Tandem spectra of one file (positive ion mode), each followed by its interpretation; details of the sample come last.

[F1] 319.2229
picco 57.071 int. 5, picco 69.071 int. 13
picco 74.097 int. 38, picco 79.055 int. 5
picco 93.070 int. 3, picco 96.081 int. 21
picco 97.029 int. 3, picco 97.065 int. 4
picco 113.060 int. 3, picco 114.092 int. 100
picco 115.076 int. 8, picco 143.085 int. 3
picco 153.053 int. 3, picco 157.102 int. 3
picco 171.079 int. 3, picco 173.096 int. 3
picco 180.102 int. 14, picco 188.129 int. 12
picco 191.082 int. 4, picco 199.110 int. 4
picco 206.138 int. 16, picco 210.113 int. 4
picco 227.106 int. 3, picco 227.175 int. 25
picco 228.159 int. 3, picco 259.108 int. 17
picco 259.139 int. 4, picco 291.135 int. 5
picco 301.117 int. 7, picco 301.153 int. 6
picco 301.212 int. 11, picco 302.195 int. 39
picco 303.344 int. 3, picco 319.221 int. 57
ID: Losses from the precursor: H2O to 301.212. Fragments with one fitting formula: 115.076 C6H11O2+, 114.092 C6H12NO+, 96.081 C6H10N+, 74.097 C4H12N+. Formula: undetermined. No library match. RT 1.5 min.

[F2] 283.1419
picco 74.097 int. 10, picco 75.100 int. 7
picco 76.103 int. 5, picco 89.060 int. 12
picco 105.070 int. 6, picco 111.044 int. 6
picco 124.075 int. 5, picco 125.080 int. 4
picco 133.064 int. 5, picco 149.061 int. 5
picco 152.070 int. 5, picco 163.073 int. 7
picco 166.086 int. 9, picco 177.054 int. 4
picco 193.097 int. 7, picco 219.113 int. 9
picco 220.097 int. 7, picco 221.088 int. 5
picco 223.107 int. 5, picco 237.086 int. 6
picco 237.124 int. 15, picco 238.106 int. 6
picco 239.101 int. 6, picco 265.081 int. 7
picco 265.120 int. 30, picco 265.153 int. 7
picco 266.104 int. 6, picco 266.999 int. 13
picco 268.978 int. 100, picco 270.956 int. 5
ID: The ion is C12H24KN2O3+. This ion alone may not settle the call. RT 1.4 min.

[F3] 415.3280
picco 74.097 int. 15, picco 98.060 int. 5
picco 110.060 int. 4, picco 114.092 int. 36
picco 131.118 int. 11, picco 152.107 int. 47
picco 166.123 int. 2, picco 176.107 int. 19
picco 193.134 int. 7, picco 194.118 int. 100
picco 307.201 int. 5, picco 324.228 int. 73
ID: Fragments with one fitting formula: 152.107 C9H14NO+, 131.118 C6H15N2O+, 114.092 C6H12NO+, 74.097 C4H12N+. Formula: undetermined. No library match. RT 2.8 min.

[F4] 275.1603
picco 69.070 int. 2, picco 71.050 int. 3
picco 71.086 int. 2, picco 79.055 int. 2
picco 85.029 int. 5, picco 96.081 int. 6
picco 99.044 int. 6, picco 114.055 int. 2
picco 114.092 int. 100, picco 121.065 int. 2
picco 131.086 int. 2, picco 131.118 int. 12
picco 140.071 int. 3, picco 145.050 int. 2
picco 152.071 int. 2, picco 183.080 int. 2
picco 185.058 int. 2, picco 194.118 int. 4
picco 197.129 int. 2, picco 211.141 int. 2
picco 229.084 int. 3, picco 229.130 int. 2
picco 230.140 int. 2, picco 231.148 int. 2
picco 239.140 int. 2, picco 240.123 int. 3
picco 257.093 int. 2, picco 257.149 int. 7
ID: [M+H]+ of C12H22N2O5; a weak lead is CC(=O)NCCCCNC(CCCC(=O)O)C(=O)O or something close to it. RT 1.5 min.
Fragment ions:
- 85.029: C4H5O2+
- 96.081: C6H10N+
- 99.044: C5H7O2+
- 114.092: C6H12NO+
- 131.118: C6H15N2O+
Candidates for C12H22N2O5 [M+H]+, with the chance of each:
- CC(=O)NCCCCNC(CCCC(=O)O)C(=O)O (0.33)
- 2-(6-aminohexanoylamino)hexanedioic acid, NCCCCCC(=O)NC(CCCC(=O)O)C(=O)O (0.14)
- none of these (0.53)

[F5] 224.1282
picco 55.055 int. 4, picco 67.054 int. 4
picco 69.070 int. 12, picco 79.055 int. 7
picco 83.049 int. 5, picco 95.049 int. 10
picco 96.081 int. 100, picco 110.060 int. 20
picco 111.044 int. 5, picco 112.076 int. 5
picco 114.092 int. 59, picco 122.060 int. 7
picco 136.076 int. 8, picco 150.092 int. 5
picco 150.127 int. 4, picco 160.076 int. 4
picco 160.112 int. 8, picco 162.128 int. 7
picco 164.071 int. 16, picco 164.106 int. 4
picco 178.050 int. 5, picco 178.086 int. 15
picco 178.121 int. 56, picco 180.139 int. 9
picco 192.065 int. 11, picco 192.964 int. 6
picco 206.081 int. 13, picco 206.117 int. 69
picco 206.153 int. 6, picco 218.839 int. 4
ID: Losses from the precursor: H2O to 206.117, C2H6O to 178.086. Ranked ion formulas (unconfirmed): C12H18NO3+ (54% of fragment height). The first would be C12H17NO3 as [M+H]+. Assuming C12H18NO3+: fragment formulas: 206.117 C12H16NO2+, 180.139 C11H18NO+, 178.086 C10H12NO2+, 164.071 C9H10NO2+, 162.128 C11H16N+, 160.112 C11H14N+, 160.076 C10H10NO+, 150.127 C10H16N+, 150.092 C9H12NO+, 136.076 C8H10NO+, 122.060 C7H8NO+, 114.092 C6H12NO+, 112.076 C6H10NO+, 111.044 C6H7O2+, 110.060 C6H8NO+, 96.081 C6H10N+, 95.049 C6H7O+, 83.049 C5H7O+, 79.055 C6H7+, 69.070 C5H9+, 67.054 C5H7+, 55.055 C4H7+. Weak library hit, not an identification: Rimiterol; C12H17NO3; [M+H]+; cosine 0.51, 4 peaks. RT 1.6 min.

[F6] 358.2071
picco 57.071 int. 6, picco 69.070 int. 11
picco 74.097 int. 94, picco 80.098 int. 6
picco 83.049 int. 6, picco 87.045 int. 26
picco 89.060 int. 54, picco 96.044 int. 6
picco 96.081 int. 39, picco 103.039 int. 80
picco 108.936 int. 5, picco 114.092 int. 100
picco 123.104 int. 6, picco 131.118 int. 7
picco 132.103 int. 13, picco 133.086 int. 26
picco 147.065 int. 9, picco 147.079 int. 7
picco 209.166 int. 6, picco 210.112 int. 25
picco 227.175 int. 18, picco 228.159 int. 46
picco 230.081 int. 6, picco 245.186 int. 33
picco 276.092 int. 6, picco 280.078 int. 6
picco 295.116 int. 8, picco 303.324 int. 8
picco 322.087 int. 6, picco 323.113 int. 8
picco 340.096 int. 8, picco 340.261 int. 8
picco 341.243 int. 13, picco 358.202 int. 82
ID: Reads as magnesium adduct ion (MgC16H33N3O2Cl+). RT 2.6 min.

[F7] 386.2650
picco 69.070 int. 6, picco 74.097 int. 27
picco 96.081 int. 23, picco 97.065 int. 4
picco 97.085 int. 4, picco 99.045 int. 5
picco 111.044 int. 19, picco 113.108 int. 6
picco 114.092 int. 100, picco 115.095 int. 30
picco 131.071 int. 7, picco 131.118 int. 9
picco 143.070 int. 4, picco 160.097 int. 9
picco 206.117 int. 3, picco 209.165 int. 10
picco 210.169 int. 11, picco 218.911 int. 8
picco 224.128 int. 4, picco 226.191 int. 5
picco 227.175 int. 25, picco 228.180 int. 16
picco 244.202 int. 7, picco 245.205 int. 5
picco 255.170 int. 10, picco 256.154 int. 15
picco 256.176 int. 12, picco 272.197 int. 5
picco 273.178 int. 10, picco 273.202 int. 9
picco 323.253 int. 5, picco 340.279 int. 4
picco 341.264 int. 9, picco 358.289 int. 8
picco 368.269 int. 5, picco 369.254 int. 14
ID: Fragments with one fitting formula: 160.097 C7H14NO3+, 131.118 C6H15N2O+, 131.071 C6H11O3+, 114.092 C6H12NO+, 113.108 C6H13N2+, 111.044 C6H7O2+, 99.045 C5H7O2+, 96.081 C6H10N+, 74.097 C4H12N+, 69.070 C5H9+. Formula: undetermined. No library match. RT 2.3 min.

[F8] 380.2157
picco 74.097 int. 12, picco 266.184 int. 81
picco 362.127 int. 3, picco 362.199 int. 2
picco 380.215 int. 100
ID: Ion C17H31N3NaO5+, likely [M+Na]+ of C17H31N3O5; structure open. This ion alone may not settle the call. RT 2.7 min.
Fragment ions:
- 74.097: C4H12N+
- 266.184: C12H25N3NaO2+
- 380.215: precursor

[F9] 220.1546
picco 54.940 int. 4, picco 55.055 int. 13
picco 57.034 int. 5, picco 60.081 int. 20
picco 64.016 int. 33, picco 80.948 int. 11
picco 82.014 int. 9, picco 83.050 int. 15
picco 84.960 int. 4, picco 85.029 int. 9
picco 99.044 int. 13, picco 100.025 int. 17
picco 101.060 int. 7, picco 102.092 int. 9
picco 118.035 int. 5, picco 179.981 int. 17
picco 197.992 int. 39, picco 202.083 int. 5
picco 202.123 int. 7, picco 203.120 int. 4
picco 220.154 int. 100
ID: The ion is C10H22NO4+. RT 0.7 min.
Fragment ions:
- 55.055: C4H7+
- 57.034: C3H5O+
- 60.081: C3H10N+
- 83.050: C5H7O+
- 85.029: C4H5O2+
- 99.044: C5H7O2+
- 101.060: C5H9O2+
- 102.092: C5H12NO+
- 220.154: precursor
Candidates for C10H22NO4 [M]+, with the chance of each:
- COC1OC(C)C(O)C([N+](C)(C)C)C1O (0.28)
- COC1OC(C)C(O)C(O)C1[N+](C)(C)C (in silico) (0.04)
- none of these (0.68)

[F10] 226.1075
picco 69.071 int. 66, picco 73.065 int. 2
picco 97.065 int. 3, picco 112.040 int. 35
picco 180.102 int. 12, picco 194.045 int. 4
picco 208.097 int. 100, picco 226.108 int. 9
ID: Tentatively 6-(3-methyl-2,5-dioxopyrrol-1-yl)hexanoic acid, CC1=CC(=O)N(CCCCCC(=O)O)C1=O (C11H15NO4, [M+H]+). RT 2.5 min.
Fragment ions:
- 69.071: C5H9+
- 112.040: C5H6NO2+
- 180.102: C10H14NO2+ (CH2O2 lost)
- 208.097: C11H14NO3+ (H2O lost)
- 226.108: precursor
Candidates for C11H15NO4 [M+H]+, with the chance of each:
- 6-(3-methyl-2,5-dioxopyrrol-1-yl)hexanoic acid, CC1=CC(=O)N(CCCCCC(=O)O)C1=O (0.60)
- 6-(furan-2-carbonylamino)hexanoic acid, O=C(O)CCCCCNC(=O)c1ccco1 (0.06)
- none of these (0.34)

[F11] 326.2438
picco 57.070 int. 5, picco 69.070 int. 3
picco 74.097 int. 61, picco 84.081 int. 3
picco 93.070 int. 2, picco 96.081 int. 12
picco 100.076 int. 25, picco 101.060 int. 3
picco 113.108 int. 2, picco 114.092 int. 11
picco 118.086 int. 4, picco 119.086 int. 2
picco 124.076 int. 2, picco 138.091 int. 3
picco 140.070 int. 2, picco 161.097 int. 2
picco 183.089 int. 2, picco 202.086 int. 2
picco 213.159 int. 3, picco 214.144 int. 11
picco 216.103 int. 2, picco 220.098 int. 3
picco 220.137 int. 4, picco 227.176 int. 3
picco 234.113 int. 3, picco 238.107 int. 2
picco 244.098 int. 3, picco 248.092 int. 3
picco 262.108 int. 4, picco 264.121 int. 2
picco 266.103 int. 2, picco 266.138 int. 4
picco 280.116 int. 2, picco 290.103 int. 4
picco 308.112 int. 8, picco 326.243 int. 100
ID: Ranked ion formulas (unconfirmed): C17H32N3O3+ (62% of fragment height). The first would be C17H31N3O3 as [M+H]+. Assuming C17H32N3O3+: fragments: 227.176 C12H23N2O2+, 214.144 C11H20NO3+, 138.091 C8H12NO+, 118.086 C5H12NO2+, 114.092 C6H12NO+, 101.060 C5H9O2+, 100.076 C5H10NO+, 96.081 C6H10N+, 84.081 C5H10N+, 74.097 C4H12N+, 69.070 C5H9+, 57.070 C4H9+. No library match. RT 2.5 min.

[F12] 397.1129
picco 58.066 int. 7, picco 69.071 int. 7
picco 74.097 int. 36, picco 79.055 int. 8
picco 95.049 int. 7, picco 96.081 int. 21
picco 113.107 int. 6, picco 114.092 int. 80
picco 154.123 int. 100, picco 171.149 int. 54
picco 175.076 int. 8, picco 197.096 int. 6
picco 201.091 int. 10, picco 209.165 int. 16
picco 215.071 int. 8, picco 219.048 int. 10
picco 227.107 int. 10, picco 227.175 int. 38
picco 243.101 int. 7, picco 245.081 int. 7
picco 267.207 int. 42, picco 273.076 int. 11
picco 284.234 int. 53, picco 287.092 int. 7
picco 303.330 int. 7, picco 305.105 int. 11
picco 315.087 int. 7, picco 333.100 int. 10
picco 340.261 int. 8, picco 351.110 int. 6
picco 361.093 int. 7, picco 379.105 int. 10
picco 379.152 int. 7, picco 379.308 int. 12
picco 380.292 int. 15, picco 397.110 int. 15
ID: Fragments with one fitting formula: 154.123 C9H16NO+, 114.092 C6H12NO+, 113.107 C6H13N2+, 96.081 C6H10N+, 95.049 C6H7O+, 79.055 C6H7+, 74.097 C4H12N+. Formula: undetermined. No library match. RT 2.5 min.

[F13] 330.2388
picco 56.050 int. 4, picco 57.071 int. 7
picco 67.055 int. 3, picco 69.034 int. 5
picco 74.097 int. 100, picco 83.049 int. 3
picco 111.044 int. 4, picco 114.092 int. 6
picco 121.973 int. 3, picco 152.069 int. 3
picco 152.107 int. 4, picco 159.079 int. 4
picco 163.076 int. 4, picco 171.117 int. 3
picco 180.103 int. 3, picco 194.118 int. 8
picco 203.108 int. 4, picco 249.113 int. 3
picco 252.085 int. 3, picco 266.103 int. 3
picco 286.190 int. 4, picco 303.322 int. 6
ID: Best ion formula, uncertain: C16H32N3O4+. This scan alone may not settle the call. RT 2.7 min.
Fragment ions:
- 56.050: C3H6N+
- 57.071: C4H9+
- 69.034: C4H5O+
- 74.097: C4H12N+
- 111.044: C6H7O2+
- 114.092: C6H12NO+
- 152.107: C9H14NO+
- 163.076: C10H11O2+

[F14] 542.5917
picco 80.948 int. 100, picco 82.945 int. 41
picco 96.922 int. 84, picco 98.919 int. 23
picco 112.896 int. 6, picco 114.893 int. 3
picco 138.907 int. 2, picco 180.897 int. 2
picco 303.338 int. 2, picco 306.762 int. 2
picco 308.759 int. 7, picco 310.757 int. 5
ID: Reads as inorganic or metal-containing ion. RT 0.6 min.

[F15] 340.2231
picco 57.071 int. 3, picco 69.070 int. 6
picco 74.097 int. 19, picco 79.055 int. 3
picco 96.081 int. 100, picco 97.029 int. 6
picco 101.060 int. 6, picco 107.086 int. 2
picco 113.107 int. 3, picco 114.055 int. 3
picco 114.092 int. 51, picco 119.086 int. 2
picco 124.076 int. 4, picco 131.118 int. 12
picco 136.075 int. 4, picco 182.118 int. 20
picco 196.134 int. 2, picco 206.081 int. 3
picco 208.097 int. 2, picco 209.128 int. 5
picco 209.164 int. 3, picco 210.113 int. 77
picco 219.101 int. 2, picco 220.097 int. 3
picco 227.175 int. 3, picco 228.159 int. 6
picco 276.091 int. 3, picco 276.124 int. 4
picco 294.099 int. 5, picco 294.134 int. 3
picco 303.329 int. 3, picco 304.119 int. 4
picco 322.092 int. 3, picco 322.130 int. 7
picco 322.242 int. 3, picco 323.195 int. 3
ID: [M+H]+ of C17H29N3O4; a weak lead is 6-[6-[[(Z)-4-oxopent-2-enoyl]amino]hexanoylamino]hexanamide, CC(=O)C=CC(=O)NCCCCCC(=O)NCCCCCC(N)=O or something close to it. RT 2.7 min.
Fragment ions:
- 69.070: C5H9+
- 74.097: C4H12N+
- 96.081: C6H10N+
- 97.029: C5H5O2+
- 101.060: C5H9O2+
- 114.092: C6H12NO+
- 131.118: C6H15N2O+
- 182.118: C10H16NO2+
- 210.113: C11H16NO3+
Candidates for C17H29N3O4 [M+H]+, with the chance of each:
- 6-[6-[[(Z)-4-oxopent-2-enoyl]amino]hexanoylamino]hexanamide, CC(=O)C=CC(=O)NCCCCCC(=O)NCCCCCC(N)=O (0.41)
- none of these (0.59)

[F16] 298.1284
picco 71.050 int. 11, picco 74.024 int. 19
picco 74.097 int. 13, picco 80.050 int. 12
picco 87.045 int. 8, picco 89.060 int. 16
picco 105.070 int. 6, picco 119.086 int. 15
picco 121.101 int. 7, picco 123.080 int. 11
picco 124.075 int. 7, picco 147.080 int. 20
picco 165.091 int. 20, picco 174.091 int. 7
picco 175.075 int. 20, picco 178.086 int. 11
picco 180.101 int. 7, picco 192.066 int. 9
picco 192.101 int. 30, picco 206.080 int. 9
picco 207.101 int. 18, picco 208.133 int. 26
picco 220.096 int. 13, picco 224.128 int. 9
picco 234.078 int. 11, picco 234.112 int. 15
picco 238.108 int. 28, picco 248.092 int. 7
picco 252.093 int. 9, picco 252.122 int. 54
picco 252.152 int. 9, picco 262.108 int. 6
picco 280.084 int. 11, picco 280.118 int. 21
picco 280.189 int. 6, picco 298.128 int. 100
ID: Losses from the precursor: H2O to 280.118, C2H4O2 to 238.108, CH2O2 + H2O to 234.112, C2H2O3 to 224.128. Fragments with one fitting formula: 147.080 C10H11O+, 123.080 C8H11O+, 121.101 C9H13+, 119.086 C9H11+, 105.070 C8H9+, 89.060 C4H9O2+, 87.045 C4H7O2+, 80.050 C5H6N+, 74.097 C4H12N+, 74.024 C2H4NO2+, 71.050 C4H7O+. Formula: undetermined. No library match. RT 2.3 min.

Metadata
Source given for the study: environmental samples
Acquired on: Q Exactive HF
Study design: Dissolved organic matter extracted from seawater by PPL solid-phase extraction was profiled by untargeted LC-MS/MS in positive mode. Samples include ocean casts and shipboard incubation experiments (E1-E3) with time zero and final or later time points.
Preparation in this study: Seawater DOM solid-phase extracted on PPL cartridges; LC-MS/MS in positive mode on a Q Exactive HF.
Sample: extract: PPL solid-phase extraction; setting: incubation experiment E3; method: LC-MS/MS positive mode, Q Exactive HF; material: seawater dissolved organic matter
Dataset: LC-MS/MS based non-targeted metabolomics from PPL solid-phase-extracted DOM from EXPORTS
